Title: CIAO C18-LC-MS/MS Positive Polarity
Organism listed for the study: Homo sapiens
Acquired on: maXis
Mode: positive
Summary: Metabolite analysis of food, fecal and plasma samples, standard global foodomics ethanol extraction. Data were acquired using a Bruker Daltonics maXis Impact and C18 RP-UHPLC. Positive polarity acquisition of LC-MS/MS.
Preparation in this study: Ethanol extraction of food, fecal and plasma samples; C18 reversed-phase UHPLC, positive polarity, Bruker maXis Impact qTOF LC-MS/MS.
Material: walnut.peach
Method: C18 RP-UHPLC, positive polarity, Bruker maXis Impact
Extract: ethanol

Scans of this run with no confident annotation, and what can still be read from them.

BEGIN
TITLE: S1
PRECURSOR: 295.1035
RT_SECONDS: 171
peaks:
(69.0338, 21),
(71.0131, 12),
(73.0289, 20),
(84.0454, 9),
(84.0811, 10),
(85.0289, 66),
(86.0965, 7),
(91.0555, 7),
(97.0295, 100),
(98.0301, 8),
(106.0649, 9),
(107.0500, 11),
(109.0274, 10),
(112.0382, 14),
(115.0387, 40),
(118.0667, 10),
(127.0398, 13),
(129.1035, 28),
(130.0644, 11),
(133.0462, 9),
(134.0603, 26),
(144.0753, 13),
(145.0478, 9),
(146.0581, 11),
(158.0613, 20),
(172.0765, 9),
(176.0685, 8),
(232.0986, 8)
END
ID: By mass alone: 127.0398 C6H7O3+, 115.0387 C5H7O3+, 106.0649 C7H8N+, 86.0965 C5H12N+, 85.0289 C4H5O2+, 84.0811 C5H10N+, 73.0289 C3H5O2+, 71.0131 C3H3O2+, 69.0338 C4H5O+. No confident formula. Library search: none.

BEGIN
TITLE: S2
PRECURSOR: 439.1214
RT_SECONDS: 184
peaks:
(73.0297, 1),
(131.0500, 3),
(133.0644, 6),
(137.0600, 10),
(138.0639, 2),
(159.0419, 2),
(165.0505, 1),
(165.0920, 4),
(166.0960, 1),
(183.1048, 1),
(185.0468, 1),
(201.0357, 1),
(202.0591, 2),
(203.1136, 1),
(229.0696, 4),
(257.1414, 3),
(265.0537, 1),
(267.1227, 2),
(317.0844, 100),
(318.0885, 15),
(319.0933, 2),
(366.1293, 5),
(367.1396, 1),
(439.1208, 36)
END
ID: [M+Na]+ of C18H24O11; a weak lead is O=C(OC1OC(COC2OCC(O)C(O)C2O)C(O)C(O)C1O)c1ccccc1 or something close to it. Likely class: Organooxygen compounds.
Assigned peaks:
  133.0644: C9H9O+
  165.0920: C10H13O2+
  317.0844: C11H18NaO9+
  439.1208: precursor
Possible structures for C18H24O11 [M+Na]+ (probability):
  O=C(OC1OC(COC2OCC(O)C(O)C2O)C(O)C(O)C1O)c1ccccc1, p=0.31
  Paeonicluside, O=Cc1ccccc1OC1OC(COC2OCC(O)C(O)C2O)C(O)C(O)C1O, p=0.05
  O=C(OC1OC(COC2OCC(O)(CO)C2O)C(O)C(O)C1O)c1ccccc1 (in silico), p=0.04
  not listed, p=0.60

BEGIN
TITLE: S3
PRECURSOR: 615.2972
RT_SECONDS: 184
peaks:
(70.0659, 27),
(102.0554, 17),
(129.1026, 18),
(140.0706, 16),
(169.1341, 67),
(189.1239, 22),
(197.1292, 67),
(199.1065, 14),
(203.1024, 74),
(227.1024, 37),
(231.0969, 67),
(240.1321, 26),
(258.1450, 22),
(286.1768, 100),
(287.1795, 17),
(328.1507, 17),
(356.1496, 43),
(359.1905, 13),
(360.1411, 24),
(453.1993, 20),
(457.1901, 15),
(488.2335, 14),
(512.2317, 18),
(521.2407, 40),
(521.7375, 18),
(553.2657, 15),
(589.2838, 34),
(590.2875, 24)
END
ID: By mass alone: 169.1341 C9H17N2O+, 129.1026 C6H13N2O+, 102.0554 C4H8NO2+, 70.0659 C4H8N+. Often a marker: 70.0659 (proline immonium); isomers are possible. No confident formula. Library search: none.

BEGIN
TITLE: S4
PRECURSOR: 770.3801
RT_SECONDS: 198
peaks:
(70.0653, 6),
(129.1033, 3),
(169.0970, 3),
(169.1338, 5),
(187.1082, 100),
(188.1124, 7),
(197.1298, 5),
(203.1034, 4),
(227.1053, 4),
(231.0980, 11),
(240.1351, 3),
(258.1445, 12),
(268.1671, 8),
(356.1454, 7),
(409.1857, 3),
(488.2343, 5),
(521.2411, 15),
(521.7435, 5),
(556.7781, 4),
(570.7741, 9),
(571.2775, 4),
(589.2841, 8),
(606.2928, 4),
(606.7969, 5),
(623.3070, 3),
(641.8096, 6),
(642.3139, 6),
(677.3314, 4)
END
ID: By mass alone: 169.1338 C9H17N2O+, 70.0653 C4H8N+. No confident formula. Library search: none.

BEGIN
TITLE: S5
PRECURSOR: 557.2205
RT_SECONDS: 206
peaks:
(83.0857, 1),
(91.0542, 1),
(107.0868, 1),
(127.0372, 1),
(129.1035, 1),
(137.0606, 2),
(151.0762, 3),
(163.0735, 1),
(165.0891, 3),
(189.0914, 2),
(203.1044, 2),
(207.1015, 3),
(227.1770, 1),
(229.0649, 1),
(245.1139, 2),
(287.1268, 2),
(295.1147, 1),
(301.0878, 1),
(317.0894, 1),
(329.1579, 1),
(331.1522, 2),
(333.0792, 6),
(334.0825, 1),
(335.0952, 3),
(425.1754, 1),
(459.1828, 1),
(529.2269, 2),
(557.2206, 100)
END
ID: Losses from the precursor: CO to 529.2269. By mass alone: 151.0762 C9H11O2+, 91.0542 C7H7+, 83.0857 C6H11+. Often a marker: 91.0542 (benzyl or tropylium); isomers are possible. No confident formula. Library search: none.

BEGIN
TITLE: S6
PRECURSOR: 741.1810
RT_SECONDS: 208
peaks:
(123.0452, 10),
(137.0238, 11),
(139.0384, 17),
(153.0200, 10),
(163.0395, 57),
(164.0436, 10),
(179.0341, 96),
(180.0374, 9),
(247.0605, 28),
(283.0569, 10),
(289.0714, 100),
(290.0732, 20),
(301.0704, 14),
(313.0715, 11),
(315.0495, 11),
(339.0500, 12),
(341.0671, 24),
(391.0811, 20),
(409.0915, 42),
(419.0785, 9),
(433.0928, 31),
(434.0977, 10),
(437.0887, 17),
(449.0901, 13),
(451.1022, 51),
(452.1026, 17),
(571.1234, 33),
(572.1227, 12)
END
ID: [M+H]+ of C39H32O15, probably cinchonain IIa, O=C1CC(c2ccc(O)c(O)c2)c2c(cc(O)c3c2OC(c2ccc(O)c(O)c2)C(O)C3c2c(O)cc(O)c3c2OC(c2ccc(O)c(O)c2)C(O)C3)O1. Likely class: Flavonoids.
Assigned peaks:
  137.0238: C7H5O3+
  139.0384: C7H7O3+
  163.0395: C9H7O3+
  179.0341: C9H7O4+
  247.0605: C13H11O5+
  289.0714: C15H13O6+ from *c1c(O)cc(O)c2c1OC(c1ccc(O)c(O)c1)C(O)C2
  301.0704: C16H13O6+
  313.0715: C17H13O6+
  315.0495: C16H11O7+
  339.0500: C18H11O7+
  341.0671: C18H13O7+
  391.0811: C22H15O7+
  409.0915: C22H17O8+
  419.0785: C23H15O8+
  433.0928: C24H17O8+
  437.0887: C23H17O9+
  451.1022: C24H19O9+
  571.1234: C31H23O11+
Possible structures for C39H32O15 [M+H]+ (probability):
  cinchonain IIa, O=C1CC(c2ccc(O)c(O)c2)c2c(cc(O)c3c2OC(c2ccc(O)c(O)c2)C(O)C3c2c(O)cc(O)c3c2OC(c2ccc(O)c(O)c2)C(O)C3)O1, p=0.73
  not listed, p=0.27

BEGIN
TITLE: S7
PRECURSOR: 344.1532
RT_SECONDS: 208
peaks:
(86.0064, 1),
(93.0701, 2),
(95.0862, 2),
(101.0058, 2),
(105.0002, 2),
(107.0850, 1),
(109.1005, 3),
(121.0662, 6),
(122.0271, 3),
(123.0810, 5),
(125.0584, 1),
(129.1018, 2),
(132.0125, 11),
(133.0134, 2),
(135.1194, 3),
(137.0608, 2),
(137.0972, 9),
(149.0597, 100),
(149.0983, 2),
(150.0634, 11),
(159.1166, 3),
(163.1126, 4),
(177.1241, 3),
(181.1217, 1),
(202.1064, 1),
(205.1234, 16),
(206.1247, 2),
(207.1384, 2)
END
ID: Ion formula probably C16H26NO5S+.
Assigned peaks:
  123.0810: C8H11O+
  132.0125: C4H6NO2S+
  137.0972: C9H13O+
  149.0597: C9H9O2+
  205.1234: C13H17O2+

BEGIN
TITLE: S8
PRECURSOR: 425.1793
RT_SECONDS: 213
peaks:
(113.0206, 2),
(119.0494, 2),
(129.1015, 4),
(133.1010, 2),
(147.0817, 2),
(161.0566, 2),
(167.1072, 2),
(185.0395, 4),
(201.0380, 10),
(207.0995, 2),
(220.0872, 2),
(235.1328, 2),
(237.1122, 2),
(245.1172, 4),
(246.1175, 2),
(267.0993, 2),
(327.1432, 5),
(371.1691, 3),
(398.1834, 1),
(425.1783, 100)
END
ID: Losses from the precursor: C6H12O6 to 245.1172. By mass alone: 133.1010 C10H13+. No confident formula. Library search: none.

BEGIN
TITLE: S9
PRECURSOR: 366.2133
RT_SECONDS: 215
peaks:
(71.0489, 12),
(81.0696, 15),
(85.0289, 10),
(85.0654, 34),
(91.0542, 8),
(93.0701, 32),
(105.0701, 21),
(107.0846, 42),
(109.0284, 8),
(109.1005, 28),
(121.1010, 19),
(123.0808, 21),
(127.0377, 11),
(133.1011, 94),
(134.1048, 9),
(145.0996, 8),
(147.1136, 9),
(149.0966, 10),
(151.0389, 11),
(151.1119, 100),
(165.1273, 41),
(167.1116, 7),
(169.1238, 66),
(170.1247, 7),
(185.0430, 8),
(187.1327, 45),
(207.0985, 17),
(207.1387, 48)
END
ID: C16H32NO8+; most likely C16H28O8 as [M+NH4]+. No structure assigned.
Assigned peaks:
  71.0489: C4H7O+
  81.0696: C6H9+
  85.0289: C4H5O2+
  85.0654: C5H9O+
  91.0542: C7H7+
  93.0701: C7H9+
  105.0701: C8H9+
  109.0284: C6H5O2+
  109.1005: C8H13+
  121.1010: C9H13+
  123.0808: C8H11O+
  133.1011: C10H13+
  149.0966: C10H13O+
  151.0389: C8H7O3+
  151.1119: C10H15O+
  165.1273: C11H17O+
  187.1327: C10H19O3+
  207.1387: C13H19O2+
Possible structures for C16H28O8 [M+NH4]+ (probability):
  CC1=C(CO)C(C)(C)CC(O)C1OC1OC(CO)C(O)C(O)C1O, p=0.40
  CC1=CC(OC2OC(CO)C(O)C(O)C2O)C(O)(C(C)C)C(O)C1, p=0.03
  not listed, p=0.57

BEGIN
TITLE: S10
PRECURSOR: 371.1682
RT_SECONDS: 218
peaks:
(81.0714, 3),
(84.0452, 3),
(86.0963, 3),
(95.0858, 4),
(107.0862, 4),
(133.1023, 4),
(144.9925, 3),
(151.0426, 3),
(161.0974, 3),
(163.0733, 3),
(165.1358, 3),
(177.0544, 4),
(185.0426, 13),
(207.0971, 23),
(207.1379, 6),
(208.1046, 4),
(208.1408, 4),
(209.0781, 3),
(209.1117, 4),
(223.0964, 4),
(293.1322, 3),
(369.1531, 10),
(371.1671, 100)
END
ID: By mass alone: 107.0862 C8H11+, 95.0858 C7H11+, 86.0963 C5H12N+, 84.0452 C4H6NO+. Often a marker: 86.0963 (leucine or isoleucine immonium); isomers are possible. No confident formula. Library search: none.

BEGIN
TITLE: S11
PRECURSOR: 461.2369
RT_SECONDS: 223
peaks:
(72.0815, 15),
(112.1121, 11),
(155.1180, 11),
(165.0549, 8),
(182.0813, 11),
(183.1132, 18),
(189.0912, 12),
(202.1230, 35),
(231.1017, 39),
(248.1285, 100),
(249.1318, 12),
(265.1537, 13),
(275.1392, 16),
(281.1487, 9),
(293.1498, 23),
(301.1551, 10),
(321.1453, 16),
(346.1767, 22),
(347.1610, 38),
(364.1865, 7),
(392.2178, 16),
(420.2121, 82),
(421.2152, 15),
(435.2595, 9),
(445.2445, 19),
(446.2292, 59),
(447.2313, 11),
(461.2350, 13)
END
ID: By mass alone: 112.1121 C7H14N+, 72.0815 C4H10N+. No confident formula. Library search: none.

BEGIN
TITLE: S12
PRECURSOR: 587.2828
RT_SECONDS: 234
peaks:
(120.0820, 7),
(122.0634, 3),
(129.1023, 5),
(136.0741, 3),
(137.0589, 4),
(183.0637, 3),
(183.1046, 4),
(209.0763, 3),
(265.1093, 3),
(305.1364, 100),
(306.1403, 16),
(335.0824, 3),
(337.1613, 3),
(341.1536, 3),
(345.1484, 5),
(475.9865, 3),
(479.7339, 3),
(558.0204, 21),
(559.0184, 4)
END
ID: Ion formula probably C30H44NaO10+. Likely class: Organooxygen compounds.
Assigned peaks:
  305.1364: C15H22NaO5+

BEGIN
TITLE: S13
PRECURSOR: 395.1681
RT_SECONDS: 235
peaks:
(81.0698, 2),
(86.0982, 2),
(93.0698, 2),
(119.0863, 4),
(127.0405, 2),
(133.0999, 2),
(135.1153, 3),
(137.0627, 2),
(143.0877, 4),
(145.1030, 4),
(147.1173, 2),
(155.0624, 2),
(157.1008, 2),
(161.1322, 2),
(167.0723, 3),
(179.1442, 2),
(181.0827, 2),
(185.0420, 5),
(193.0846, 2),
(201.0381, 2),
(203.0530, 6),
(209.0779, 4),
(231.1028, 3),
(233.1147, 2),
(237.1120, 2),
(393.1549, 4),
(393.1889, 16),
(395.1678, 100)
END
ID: Losses from the precursor: C6H10O5 to 233.1147. By mass alone: 161.1322 C12H17+, 147.1173 C11H15+, 119.0863 C9H11+, 93.0698 C7H9+, 81.0698 C6H9+. No confident formula. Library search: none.

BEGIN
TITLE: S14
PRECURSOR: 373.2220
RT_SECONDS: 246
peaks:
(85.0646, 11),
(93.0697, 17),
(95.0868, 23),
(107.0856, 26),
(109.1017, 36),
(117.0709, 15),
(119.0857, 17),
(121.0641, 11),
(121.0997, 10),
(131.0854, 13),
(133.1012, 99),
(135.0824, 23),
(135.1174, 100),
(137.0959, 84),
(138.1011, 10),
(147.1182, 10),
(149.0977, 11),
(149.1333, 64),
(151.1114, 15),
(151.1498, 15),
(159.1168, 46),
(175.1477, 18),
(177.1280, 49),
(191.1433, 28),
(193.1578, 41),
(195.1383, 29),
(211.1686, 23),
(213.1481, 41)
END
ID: C19H33O7+; most likely C19H32O7 as [M+H]+. No structure assigned. This scan alone may not settle the call.
Assigned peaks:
  85.0646: C5H9O+
  93.0697: C7H9+
  107.0856: C8H11+
  109.1017: C8H13+
  117.0709: C9H9+
  119.0857: C9H11+
  121.0641: C8H9O+
  131.0854: C10H11+
  133.1012: C10H13+
  135.1174: C10H15+
  137.0959: C9H13O+
  147.1182: C11H15+
  149.1333: C11H17+
  151.1114: C10H15O+
  159.1168: C12H15+
  175.1477: C13H19+
  177.1280: C12H17O+
  191.1433: C13H19O+
  195.1383: C12H19O2+
  213.1481: C12H21O3+

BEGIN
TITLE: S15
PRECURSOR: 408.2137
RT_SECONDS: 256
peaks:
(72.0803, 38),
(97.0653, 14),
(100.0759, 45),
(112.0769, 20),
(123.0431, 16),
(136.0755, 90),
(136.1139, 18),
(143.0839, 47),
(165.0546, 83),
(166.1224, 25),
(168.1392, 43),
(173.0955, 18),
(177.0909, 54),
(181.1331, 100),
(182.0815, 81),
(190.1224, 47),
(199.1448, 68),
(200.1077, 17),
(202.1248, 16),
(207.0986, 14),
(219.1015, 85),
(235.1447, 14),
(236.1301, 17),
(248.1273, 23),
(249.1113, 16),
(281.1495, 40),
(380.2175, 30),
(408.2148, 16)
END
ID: C20H30N3O6+; most likely C20H29N3O6 as [M+H]+. No structure assigned. Likely class: Carboxylic acids and derivatives.
Assigned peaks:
  72.0803: C4H10N+
  97.0653: C6H9O+
  100.0759: C5H10NO+
  112.0769: C6H10NO+
  136.0755: C8H10NO+
  165.0546: C9H9O3+
  166.1224: C10H16NO+
  168.1392: C10H18NO+
  173.0955: C10H11N3+•
  177.0909: C11H13O2+
  181.1331: C10H17N2O+
  182.0815: C9H12NO3+
  190.1224: C12H16NO+
  199.1448: C10H19N2O2+
  200.1077: C13H14NO+
  207.0986: C7H15N2O5+
  219.1015: C13H15O3+
  235.1447: C13H19N2O2+
  249.1113: C12H15N3O3+•
  281.1495: C14H21N2O4+
  380.2175: C19H30N3O5+ (loss of CO)
  408.2148: precursor
Possible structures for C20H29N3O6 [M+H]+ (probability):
  CC(C)C(NC=O)C(=O)NC(C(=O)NC(Cc1ccc(O)cc1)C(=O)O)C(C)C (in silico), p=0.16
  not listed, p=0.84

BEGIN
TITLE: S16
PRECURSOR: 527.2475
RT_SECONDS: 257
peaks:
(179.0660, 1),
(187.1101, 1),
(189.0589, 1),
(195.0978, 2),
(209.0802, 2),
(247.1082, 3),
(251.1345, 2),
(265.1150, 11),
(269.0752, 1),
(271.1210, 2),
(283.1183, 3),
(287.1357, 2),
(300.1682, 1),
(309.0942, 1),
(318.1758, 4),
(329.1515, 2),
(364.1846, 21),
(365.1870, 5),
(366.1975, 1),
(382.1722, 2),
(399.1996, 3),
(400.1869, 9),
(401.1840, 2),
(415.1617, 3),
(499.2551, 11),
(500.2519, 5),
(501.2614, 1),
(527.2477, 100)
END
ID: Ion formula probably C25H36N4NaO7+.
Assigned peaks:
  179.0660: C5H11N2O5+
  187.1101: C11H16NaO+
  195.0978: C6H15N2O5+
  247.1082: C13H15N2O3+
  265.1150: C8H17N4O6+
  269.0752: C9H14N2NaO6+
  271.1210: C17H16N2Na+
  287.1357: C11H19N4O5+
  300.1682: C15H23N3NaO2+
  364.1846: C16H27N3NaO5+
  399.1996: C19H28N4NaO4+
  499.2551: C24H36N4NaO6+ (loss of CO)
  527.2477: precursor

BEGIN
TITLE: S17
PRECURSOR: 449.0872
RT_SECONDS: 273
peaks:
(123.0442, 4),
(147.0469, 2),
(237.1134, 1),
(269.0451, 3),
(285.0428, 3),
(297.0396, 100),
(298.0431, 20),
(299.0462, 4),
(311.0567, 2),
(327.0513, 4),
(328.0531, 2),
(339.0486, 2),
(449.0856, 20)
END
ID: [M+H]+ of C24H16O9, probably Mururin A, O=c1cc2oc3cc4c(c5oc(O)cc(c2cc1O)c35)CC(O)C(c1ccc(O)c(O)c1)O4. Likely class: Flavonoids.
Assigned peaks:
  297.0396: C16H9O6+
  327.0513: C17H11O7+
  449.0856: precursor
Possible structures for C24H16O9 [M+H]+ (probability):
  Mururin A, O=c1cc2oc3cc4c(c5oc(O)cc(c2cc1O)c35)CC(O)C(c1ccc(O)c(O)c1)O4, p=0.78
  not listed, p=0.22

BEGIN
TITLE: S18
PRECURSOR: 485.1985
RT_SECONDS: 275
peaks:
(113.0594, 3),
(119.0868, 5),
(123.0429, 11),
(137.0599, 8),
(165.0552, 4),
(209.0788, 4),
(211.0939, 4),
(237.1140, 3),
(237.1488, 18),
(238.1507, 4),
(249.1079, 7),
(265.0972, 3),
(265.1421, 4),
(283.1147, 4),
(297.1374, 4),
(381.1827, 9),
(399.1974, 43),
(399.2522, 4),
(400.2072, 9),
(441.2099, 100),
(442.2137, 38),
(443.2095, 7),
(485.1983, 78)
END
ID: Losses from the precursor: CO2 to 441.2099, C3H2O3 to 399.1974. No confident formula. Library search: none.

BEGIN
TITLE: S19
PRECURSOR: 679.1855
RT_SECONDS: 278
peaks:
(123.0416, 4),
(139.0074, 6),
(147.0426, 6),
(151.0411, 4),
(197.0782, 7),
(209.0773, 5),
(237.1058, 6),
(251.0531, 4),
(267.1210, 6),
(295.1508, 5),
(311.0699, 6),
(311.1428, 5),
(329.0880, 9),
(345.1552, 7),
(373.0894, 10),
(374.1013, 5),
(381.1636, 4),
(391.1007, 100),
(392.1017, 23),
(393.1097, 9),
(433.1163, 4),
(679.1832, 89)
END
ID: C29H36NaO17+; most likely C29H36O17 as [M+Na]+. No structure assigned. Likely class: Carboxylic acids and derivatives.
Assigned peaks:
  147.0426: C7H8NaO2+
  197.0782: C8H14NaO4+
  251.0531: C10H12NaO6+
  267.1210: C12H20NaO5+
  329.0880: C14H17O9+
  345.1552: C16H25O8+
  373.0894: C17H18NaO8+
  391.1007: C17H20NaO9+
  433.1163: C12H26NaO15+
  679.1832: precursor
Possible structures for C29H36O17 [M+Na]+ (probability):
  CC(=O)OCC1OC(OC2(COC(C)=O)OC(COC(=O)C=Cc3ccc(O)cc3)C(O)C2O)C(O)C(OC(C)=O)C1OC(C)=O, p=0.14
  CC(=O)OCC1OC(CO)(OC2OC(COC(C)=O)C(OC(C)=O)C(OC(C)=O)C2O)C(OC(=O)C=Cc2ccc(O)cc2)C1O, p=0.07
  CC(=O)OCC1OC(OC2(COC(C)=O)OC(CO)C(O)C2OC(=O)C=Cc2ccc(O)cc2)C(OC(C)=O)C(OC(C)=O)C1O, p=0.06
  CC(=O)OCC1OC(OC2(CO)OC(COC(=O)C=Cc3ccc(O)cc3)C(OC(C)=O)C2O)C(O)C(OC(C)=O)C1OC(C)=O, p=0.05
  CC(=O)OCC1OC(OC2(COC(C)=O)OC(CO)C(O)C2OC(=O)C=Cc2ccc(O)cc2)C(OC(C)=O)C(O)C1OC(C)=O (in silico), p=0.03
  not listed, p=0.65
